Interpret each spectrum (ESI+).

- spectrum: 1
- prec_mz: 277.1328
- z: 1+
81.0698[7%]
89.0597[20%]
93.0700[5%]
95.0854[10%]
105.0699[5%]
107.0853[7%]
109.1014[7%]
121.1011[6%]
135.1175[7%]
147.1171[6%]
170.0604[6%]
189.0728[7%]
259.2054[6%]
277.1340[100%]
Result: Tentative composition C18H17N2O+. This ion alone may not settle the call. It comes off at 4.7 min.

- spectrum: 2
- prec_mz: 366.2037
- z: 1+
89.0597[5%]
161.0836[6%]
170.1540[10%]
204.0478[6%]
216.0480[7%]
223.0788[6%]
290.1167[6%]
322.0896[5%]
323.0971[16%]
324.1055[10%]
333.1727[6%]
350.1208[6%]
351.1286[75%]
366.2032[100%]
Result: Composition C21H29NNaO3+; not identified further. This ion alone may not settle the call. It comes off at 5.4 min.

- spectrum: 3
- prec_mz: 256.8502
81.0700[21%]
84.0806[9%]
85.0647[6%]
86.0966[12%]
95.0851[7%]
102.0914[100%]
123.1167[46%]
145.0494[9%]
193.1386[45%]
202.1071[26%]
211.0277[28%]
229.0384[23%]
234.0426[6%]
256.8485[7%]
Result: Unassigned. It comes off at 2.4 min.

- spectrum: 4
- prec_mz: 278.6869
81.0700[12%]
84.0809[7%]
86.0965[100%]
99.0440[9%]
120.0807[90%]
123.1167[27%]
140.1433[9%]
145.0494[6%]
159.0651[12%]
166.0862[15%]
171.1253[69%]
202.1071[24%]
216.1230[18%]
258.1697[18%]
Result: Unassigned. It comes off at 2.1 min.

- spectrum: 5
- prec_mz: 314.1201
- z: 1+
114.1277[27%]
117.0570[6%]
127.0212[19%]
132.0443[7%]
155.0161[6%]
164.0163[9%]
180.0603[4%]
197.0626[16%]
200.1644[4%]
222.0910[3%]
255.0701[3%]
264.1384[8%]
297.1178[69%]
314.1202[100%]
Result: Ranked ion formulas (unconfirmed): C18H20NO2S+ (88% of fragment height). Top candidate: [M+H]+ of C18H19NO2S. Assuming C18H20NO2S+: main product ions: 264.1384 C18H18NO+, 222.0910 C15H12NO+, 197.0626 C10H13O2S+, 164.0163 C8H6NOS+, 155.0161 C7H7O2S+, 132.0443 C8H6NO+, 127.0212 C6H7OS+. It comes off at 3.5 min.

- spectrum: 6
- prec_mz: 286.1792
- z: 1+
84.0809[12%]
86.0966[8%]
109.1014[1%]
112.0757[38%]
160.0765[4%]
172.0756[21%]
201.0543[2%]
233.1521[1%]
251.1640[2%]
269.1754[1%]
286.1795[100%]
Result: Tentative composition C18H24NO2+. A better scan would help confirm this. It comes off at 3.5 min.
Peak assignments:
m/z 84.0809 C5H10N+
m/z 86.0966 C5H12N+
m/z 112.0757 C6H10NO+ (loss of C12H14O)
m/z 160.0765 C10H10NO+ (loss of C8H14O)
m/z 172.0756 C11H10NO+ (loss of C7H14O)
m/z 286.1795 precursor

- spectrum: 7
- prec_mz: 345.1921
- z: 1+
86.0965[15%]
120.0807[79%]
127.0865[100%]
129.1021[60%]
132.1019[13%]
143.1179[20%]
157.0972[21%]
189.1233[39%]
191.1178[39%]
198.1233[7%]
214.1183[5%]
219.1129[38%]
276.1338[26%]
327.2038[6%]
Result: Tentative composition C18H25N4O3+. This ion alone may not settle the call. It comes off at 1.9 min.
Peak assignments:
m/z 86.0965 C5H12N+
m/z 120.0807 C8H10N+
m/z 127.0865 C6H11N2O+
m/z 129.1021 C6H13N2O+
m/z 132.1019 C6H14NO2+
m/z 143.1179 C7H15N2O+
m/z 157.0972 C7H13N2O2+ (loss of C11H12N2O)
m/z 189.1233 C8H17N2O3+ (loss of C10H8N2)
m/z 191.1178 C11H15N2O+ (loss of C7H10N2O2)
m/z 198.1233 C9H16N3O2+ (loss of C9H9NO)
m/z 214.1183 C9H16N3O3+ (loss of C9H9N)
m/z 219.1129 C12H15N2O2+ (loss of C6H10N2O)
m/z 276.1338 C14H18N3O3+ (loss of C4H7N)

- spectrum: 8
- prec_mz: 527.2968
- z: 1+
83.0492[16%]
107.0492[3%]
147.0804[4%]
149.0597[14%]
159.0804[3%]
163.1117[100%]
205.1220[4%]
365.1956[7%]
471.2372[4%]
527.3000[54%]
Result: By mass alone: 163.1117 C11H15O+, 83.0492 C5H7O+. Ranked ion formulas (unconfirmed): C29H44NaO7+ (100% of fragment height); C26H43N2O9+ (94% of fragment height). It comes off at 6.4 min.

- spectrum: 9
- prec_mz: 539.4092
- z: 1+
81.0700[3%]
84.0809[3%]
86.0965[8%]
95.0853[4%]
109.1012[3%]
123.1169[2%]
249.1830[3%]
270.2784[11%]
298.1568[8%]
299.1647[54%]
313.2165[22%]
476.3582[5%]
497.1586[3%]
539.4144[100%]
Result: By mass alone: 109.1012 C8H13+, 95.0853 C7H11+, 86.0965 C5H12N+, 84.0809 C5H10N+. It comes off at 6.4 min.

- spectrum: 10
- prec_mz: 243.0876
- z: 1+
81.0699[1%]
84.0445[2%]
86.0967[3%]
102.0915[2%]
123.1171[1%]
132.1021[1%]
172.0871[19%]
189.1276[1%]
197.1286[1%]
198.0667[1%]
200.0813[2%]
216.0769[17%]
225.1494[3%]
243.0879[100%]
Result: Likely lumichrome, Cc1cc2nc3[nH]c(=O)[nH]c(=O)c3nc2cc1C (C12H10N4O2, [M+H]+). Likely class: Pteridines and derivatives. It comes off at 2.5 min.
Ranked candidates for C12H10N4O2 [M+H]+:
lumichrome, Cc1cc2nc3[nH]c(=O)[nH]c(=O)c3nc2cc1C 0.90
something else 0.10
Peak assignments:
m/z 84.0445 C4H6NO+ (loss of C8H5N3O)
m/z 172.0871 C10H10N3+ (loss of C2HNO2)
m/z 198.0667 C11H8N3O+ (loss of CH3NO)
m/z 200.0813 C11H10N3O+ (loss of HNCO)
m/z 216.0769 C11H10N3O2+ (loss of HCN)
m/z 243.0879 precursor

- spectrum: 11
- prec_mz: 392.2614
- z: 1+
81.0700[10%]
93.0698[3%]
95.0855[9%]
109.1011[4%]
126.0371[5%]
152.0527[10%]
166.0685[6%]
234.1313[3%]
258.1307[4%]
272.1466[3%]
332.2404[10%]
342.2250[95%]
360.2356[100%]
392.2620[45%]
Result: Tentative composition C23H38NO2S+. It comes off at 6.4 min.
Peak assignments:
m/z 81.0700 C6H9+
m/z 95.0855 C7H11+
m/z 109.1011 C8H13+
m/z 126.0371 C6H8NS+
m/z 152.0527 C8H10NS+
m/z 166.0685 C9H12NS+
m/z 332.2404 C21H34NS+ (loss of C2H4O2)
m/z 342.2250 C22H32NS+ (loss of CH6O2)
m/z 360.2356 C22H34NOS+ (loss of CH4O)
m/z 392.2620 precursor

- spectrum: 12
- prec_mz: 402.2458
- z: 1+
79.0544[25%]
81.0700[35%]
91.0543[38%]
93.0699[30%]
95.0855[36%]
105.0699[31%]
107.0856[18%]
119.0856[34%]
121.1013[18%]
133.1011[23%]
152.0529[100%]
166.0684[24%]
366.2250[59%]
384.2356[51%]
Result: Tentative composition C24H36NO2S+. It comes off at 6.8 min.
Ranked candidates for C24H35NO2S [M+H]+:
CC12CCC(O)CC1=CCC1C2CCC2(C)C1CCC2C(C)(O)c1nccs1 0.15
CCOc1csc(C2CCC3C4CC=C5CC(O)CCC5(C)C4CCC23C)n1 0.06
something else 0.79
Peak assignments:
m/z 79.0544 C6H7+
m/z 81.0700 C6H9+
m/z 91.0543 C7H7+
m/z 93.0699 C7H9+
m/z 95.0855 C7H11+
m/z 105.0699 C8H9+
m/z 107.0856 C8H11+
m/z 119.0856 C9H11+
m/z 121.1013 C9H13+
m/z 133.1011 C10H13+
m/z 152.0529 C8H10NS+
m/z 166.0684 C9H12NS+
m/z 366.2250 C24H32NS+ (loss of 2 H2O)
m/z 384.2356 C24H34NOS+ (loss of H2O)

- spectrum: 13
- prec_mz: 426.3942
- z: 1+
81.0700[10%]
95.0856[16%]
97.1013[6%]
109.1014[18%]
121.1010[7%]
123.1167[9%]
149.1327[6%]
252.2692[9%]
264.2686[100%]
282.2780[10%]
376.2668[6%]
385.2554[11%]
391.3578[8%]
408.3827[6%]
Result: Likely the lipid Cer 26:1;O2 (C26H51NO3, [M+H]+). It comes off at 6.9 min.
Peak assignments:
m/z 81.0700 C6H9+
m/z 95.0856 C7H11+
m/z 97.1013 C7H13+
m/z 109.1014 C8H13+
m/z 121.1010 C9H13+
m/z 123.1167 C9H15+
m/z 149.1327 C11H17+
m/z 252.2692 C17H34N+ (loss of C9H18O3)
m/z 264.2686 C18H34N+ (loss of C8H18O3)
m/z 282.2780 C18H36NO+ (loss of C8H16O2)
m/z 391.3578 C26H47O2+ (loss of H2O + NH3)
m/z 408.3827 C26H50NO2+ (loss of H2O)

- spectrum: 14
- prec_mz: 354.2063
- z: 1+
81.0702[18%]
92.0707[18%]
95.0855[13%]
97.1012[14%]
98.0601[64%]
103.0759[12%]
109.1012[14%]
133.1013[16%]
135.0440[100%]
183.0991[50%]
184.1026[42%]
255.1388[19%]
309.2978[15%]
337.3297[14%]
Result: Tentative composition C22H28NO3+. It comes off at 5.3 min.
Peak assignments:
m/z 81.0702 C6H9+
m/z 92.0707 C3H10NO2+
m/z 95.0855 C7H11+
m/z 97.1012 C7H13+
m/z 98.0601 C5H8NO+
m/z 103.0759 C5H11O2+
m/z 109.1012 C8H13+
m/z 133.1013 C10H13+
m/z 135.0440 C8H7O2+
m/z 255.1388 C17H19O2+ (loss of C5H9NO)

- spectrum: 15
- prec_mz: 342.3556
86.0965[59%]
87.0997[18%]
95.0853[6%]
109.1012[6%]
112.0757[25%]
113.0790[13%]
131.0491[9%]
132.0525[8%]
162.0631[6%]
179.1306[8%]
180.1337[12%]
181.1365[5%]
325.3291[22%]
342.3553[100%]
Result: Composition C21H45N2O+; not identified further. What was isolated is the M+1 isotope of that ion. It comes off at 5.1 min.

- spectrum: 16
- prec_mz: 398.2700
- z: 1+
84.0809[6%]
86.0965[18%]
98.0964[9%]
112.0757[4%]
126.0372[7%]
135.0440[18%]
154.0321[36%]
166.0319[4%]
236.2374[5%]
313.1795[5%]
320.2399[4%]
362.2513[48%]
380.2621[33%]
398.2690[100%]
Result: Tentative composition C25H36NO3+. A better scan would help confirm this. It comes off at 6.3 min.

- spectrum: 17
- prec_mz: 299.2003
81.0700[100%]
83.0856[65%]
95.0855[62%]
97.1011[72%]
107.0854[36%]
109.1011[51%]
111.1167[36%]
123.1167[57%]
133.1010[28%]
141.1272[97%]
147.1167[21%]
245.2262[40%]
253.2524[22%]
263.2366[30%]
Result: Tentative composition C20H27O2+. It comes off at 5.8 min.
Peak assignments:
m/z 81.0700 C6H9+
m/z 83.0856 C6H11+
m/z 95.0855 C7H11+
m/z 97.1011 C7H13+
m/z 107.0854 C8H11+ (loss of C12H16O2)
m/z 109.1011 C8H13+ (loss of C12H14O2)
m/z 111.1167 C8H15+ (loss of C12H12O2)
m/z 123.1167 C9H15+ (loss of C11H12O2)
m/z 133.1010 C10H13+ (loss of C10H14O2)
m/z 141.1272 C9H17O+ (loss of C11H10O)
m/z 147.1167 C11H15+ (loss of C9H12O2)

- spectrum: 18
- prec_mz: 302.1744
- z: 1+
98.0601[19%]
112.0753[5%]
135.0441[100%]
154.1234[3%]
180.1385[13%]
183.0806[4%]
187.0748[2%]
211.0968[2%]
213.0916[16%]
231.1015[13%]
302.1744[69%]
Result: [M+H]+ of C18H23NO3; best candidate, uncertain: Piperamide-C7:1, O=C(CCCCC=Cc1ccc2c(c1)OCO2)N1CCCC1. It comes off at 4.4 min.
Ranked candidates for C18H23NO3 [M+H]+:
Piperamide-C7:1, O=C(CCCCC=Cc1ccc2c(c1)OCO2)N1CCCC1 0.58
CC(=CCC(=O)N1CCCC1)CCc1ccc2c(c1)OCO2 (in silico) 0.03
something else 0.39
Peak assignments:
m/z 98.0601 C5H8NO+
m/z 112.0753 C6H10NO+ (loss of C12H14O2)
m/z 135.0441 C8H7O2+ (loss of C10H17NO)
m/z 180.1385 C11H18NO+ (loss of C7H6O2)
m/z 183.0806 C13H11O+ (loss of C5H13NO2)
m/z 213.0916 C14H13O2+ (loss of C4H11NO)
m/z 231.1015 C14H15O3+ (loss of C4H9N)
m/z 302.1744 precursor

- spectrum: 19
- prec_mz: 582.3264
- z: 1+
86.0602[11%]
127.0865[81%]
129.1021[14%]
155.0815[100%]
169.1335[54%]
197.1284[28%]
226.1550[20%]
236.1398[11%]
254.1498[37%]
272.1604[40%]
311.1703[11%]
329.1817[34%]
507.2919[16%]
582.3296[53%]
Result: By mass alone: 169.1335 C9H17N2O+, 155.0815 C7H11N2O2+, 129.1021 C6H13N2O+, 127.0865 C6H11N2O+, 86.0602 C4H8NO+. It comes off at 1.8 min.

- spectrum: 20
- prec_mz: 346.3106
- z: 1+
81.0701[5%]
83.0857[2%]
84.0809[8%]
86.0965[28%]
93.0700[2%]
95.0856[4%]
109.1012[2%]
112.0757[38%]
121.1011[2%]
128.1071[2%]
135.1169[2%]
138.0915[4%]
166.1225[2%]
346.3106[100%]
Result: C23H40NO+; most likely C23H39NO as [M+H]+. No structure assigned. Likely class: Piperidines. It comes off at 6.9 min.
Peak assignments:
m/z 81.0701 C6H9+
m/z 84.0809 C5H10N+
m/z 86.0965 C5H12N+
m/z 93.0700 C7H9+
m/z 95.0856 C7H11+
m/z 109.1012 C8H13+
m/z 112.0757 C6H10NO+
m/z 121.1011 C9H13+
m/z 128.1071 C7H14NO+
m/z 135.1169 C10H15+
m/z 138.0915 C8H12NO+
m/z 166.1225 C10H16NO+ (loss of C13H24)
m/z 346.3106 precursor

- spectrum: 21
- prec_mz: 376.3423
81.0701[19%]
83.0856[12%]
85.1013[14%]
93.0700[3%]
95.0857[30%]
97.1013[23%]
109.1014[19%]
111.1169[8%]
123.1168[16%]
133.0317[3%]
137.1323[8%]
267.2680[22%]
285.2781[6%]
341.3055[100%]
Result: Tentatively the lipid MG 18:0 (C21H42O4, [M+NH4]+). It comes off at 6.9 min.
Peak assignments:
m/z 81.0701 C6H9+
m/z 83.0856 C6H11+
m/z 85.1013 C6H13+
m/z 95.0857 C7H11+
m/z 97.1013 C7H13+
m/z 109.1014 C8H13+
m/z 111.1169 C8H15+
m/z 123.1168 C9H15+
m/z 137.1323 C10H17+
m/z 267.2680 C18H35O+ (loss of C3H11NO3)
m/z 285.2781 C18H37O2+ (loss of C3H9NO2)
m/z 341.3055 C21H41O3+ (loss of H2O + NH3)

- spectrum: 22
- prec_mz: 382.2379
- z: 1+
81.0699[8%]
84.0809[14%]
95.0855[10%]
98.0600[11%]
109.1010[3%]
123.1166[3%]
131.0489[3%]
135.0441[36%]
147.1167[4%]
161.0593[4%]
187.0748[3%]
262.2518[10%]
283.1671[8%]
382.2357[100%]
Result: Tentatively O=C(C=CC=CCCCCCCC=Cc1ccc2c(c1)OCO2)N1CCCC1 or a related isomer (C24H31NO3, [M+H]+). It comes off at 5.9 min.
Ranked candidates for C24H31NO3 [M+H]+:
O=C(C=CC=CCCCCCCC=Cc1ccc2c(c1)OCO2)N1CCCC1 0.18
CC(C)CNC(=O)C=CC=CC=CCCCCC=Cc1ccc2c(c1)OCO2 (in silico) 0.04
something else 0.78
Peak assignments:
m/z 81.0699 C6H9+
m/z 84.0809 C5H10N+
m/z 95.0855 C7H11+
m/z 98.0600 C5H8NO+
m/z 109.1010 C8H13+
m/z 123.1166 C9H15+
m/z 131.0489 C9H7O+
m/z 135.0441 C8H7O2+
m/z 147.1167 C11H15+
m/z 161.0593 C10H9O2+
m/z 187.0748 C12H11O2+ (loss of C12H21NO)
m/z 382.2357 precursor

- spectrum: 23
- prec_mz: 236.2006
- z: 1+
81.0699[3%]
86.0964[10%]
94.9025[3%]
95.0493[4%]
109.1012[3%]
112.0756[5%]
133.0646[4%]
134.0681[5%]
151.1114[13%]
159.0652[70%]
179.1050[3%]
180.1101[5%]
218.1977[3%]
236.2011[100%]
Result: Tentative composition C15H26NO+. It comes off at 5.2 min.

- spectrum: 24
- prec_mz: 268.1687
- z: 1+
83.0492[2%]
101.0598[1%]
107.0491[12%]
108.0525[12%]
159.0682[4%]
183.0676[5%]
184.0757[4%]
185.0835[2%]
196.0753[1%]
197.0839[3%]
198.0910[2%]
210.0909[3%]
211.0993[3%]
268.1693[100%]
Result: By mass alone: 107.0491 C7H7O+, 83.0492 C5H7O+. It comes off at 4.3 min.

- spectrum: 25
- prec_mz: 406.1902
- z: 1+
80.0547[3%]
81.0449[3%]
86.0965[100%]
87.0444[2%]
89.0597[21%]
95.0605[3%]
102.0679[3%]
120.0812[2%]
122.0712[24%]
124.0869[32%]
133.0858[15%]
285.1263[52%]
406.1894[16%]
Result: By mass alone: 133.0858 C6H13O3+, 124.0869 C6H10N3+, 122.0712 C6H8N3+, 89.0597 C4H9O2+, 86.0965 C5H12N+. It comes off at 2.9 min.

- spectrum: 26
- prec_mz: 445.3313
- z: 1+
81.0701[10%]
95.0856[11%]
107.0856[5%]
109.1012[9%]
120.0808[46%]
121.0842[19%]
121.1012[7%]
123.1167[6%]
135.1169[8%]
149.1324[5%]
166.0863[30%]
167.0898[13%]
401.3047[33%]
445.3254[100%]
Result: By mass alone: 149.1324 C11H17+, 135.1169 C10H15+, 123.1167 C9H15+, 121.1012 C9H13+, 120.0808 C8H10N+, 109.1012 C8H13+, 107.0856 C8H11+, 95.0856 C7H11+, 81.0701 C6H9+. It comes off at 6.9 min.

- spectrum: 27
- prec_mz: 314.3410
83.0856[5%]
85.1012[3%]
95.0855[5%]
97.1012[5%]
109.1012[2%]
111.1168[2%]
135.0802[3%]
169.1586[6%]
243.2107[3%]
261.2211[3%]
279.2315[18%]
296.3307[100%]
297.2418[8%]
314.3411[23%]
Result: Likely the lipid SPB 20:0;O (C20H43NO, [M+H]+). It comes off at 5.8 min.
Peak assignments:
m/z 83.0856 C6H11+
m/z 95.0855 C7H11+
m/z 97.1012 C7H13+
m/z 169.1586 C11H21O+ (loss of C9H23N)
m/z 296.3307 C20H42N+ (loss of H2O)
m/z 314.3411 precursor

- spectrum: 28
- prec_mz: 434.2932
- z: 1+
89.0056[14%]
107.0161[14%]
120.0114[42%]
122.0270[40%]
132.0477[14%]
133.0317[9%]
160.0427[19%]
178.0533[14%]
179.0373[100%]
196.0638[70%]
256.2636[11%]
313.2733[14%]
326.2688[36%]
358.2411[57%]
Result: Tentatively CCCCCCCCCCCCCCCC(=O)NC(CSCC(O)CO)C(=O)O or a related isomer (C22H43NO5S, [M+H]+). Likely class: Carboxylic acids and derivatives. It comes off at 5.5 min.
Ranked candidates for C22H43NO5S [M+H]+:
CCCCCCCCCCCCCCCC(=O)NC(CSCC(O)CO)C(=O)O 0.50
CCCCCCCCCCCCCCCC(=O)NC(CSC(CO)CO)C(=O)O 0.09
something else 0.41
Peak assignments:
m/z 89.0056 C3H5OS+
m/z 107.0161 C3H7O2S+
m/z 120.0114 C3H6NO2S+
m/z 122.0270 C3H8NO2S+
m/z 132.0477 C5H10NOS+
m/z 133.0317 C5H9O2S+
m/z 160.0427 C6H10NO2S+
m/z 178.0533 C6H12NO3S+
m/z 179.0373 C6H11O4S+
m/z 196.0638 C6H14NO4S+
m/z 256.2636 C16H34NO+ (loss of C6H10O4S)
m/z 313.2733 C19H37O3+ (loss of C3H7NO2S)
m/z 326.2688 C19H36NO3+ (loss of C3H8O2S)
m/z 358.2411 C19H36NO3S+ (loss of C3H8O2)

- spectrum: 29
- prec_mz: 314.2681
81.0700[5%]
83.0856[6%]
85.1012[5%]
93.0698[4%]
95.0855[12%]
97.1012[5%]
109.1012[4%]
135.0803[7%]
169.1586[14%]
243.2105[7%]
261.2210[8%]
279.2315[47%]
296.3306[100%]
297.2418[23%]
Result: C18H36NO3+; most likely C18H32O3 as [M+NH4]+. No structure assigned. It comes off at 5.8 min.

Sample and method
Sample origin: Homo sapiens
Mass spectrometer: Q Exactive
Preparation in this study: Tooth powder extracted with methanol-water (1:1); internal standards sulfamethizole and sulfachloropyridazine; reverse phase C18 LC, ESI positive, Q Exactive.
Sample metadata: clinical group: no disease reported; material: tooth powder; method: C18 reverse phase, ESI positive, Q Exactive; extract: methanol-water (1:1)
Project: phase2 1000 teeth
Repository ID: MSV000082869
